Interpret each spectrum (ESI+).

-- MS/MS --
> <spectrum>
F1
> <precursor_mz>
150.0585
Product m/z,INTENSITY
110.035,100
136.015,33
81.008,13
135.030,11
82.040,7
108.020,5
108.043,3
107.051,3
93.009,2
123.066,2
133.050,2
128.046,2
Ion formula probably C5H12NO2S+. Much of the strong signal is not assigned to this ion. Retention time: 21 s.

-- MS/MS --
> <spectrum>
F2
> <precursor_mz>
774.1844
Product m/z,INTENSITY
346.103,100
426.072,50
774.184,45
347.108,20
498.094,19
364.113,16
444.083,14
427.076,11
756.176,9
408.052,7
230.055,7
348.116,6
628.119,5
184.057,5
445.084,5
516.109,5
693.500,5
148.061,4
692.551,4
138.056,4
Tentatively CC(OP(=O)(O)OCC(O)C(O)C(O)Cn1c2cc(=O)ccc-2cc2c(O)nc(O)nc21)C(=O)NC(CCC(=O)NC(CCC(=O)O)C(=O)O)C(=O)O (C29H36N5O18P, [M+H]+). (p = 0.56). Retention time: 167 s.
Candidates for C29H36N5O18P [M+H]+, with the chance of each: CC(OP(=O)(O)OCC(O)C(O)C(O)Cn1c2cc(=O)ccc-2cc2c(O)nc(O)nc21)C(=O)NC(CCC(=O)NC(CCC(=O)O)C(=O)O)C(=O)O (56%); other (44%)

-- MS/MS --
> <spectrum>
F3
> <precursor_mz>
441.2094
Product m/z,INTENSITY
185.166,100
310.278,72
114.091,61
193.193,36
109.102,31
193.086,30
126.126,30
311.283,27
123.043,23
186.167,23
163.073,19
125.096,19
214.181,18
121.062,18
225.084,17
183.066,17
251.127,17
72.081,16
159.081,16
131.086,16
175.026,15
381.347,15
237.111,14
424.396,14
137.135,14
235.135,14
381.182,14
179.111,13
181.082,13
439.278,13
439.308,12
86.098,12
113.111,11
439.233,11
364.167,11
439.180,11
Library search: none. Formula: undetermined. Fragments with one fitting formula: 131.086 C10H11+, 109.102 C8H13+, 86.098 C5H12N+, 72.081 C4H10N+. Retention time: 275 s.

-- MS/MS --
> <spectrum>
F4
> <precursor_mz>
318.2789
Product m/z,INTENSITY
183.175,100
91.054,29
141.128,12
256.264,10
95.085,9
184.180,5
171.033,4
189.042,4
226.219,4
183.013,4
C21H36NO+; most likely C21H36NO as [M]+. No structure assigned. (p = 0.76). Retention time: 331 s.
Candidates for C21H36NO [M]+, with the chance of each: CCCCCCCC(=O)CCCC[N+](C)(C)Cc1ccccc1 (in silico) (19%); other (81%)

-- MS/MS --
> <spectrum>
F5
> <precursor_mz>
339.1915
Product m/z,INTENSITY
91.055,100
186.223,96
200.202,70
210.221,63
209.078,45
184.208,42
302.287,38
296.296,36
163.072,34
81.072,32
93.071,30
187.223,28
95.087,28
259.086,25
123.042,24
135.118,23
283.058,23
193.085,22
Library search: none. Formula: undetermined. Fragments with one fitting formula: 135.118 C10H15+, 95.087 C7H11+, 93.071 C7H9+, 91.055 C7H7+. Commonly read as 91.055 (benzyl or tropylium), though other structures fit. Retention time: 365 s.

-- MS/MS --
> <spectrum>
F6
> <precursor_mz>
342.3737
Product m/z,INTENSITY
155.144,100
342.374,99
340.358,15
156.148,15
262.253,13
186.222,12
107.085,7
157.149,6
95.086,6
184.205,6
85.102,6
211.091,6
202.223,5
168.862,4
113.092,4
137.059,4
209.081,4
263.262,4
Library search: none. Tentative formulas, best first: C22H48NO+ (score 0.72, explains 53%). Top candidate: [M+H]+ of C22H47NO. Fragments with one fitting formula: 95.086 C7H11+, 85.102 C6H13+. Retention time: 393 s.

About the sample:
Organism: Rhinoceros unicornis
Acquired on: maXis
Study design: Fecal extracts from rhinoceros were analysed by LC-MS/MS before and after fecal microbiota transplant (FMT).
Sample: method: maXis C18 UHPLC positive; material: feces; extract: methanol
Study: SD Zoo - Rhino FMT - Maxis
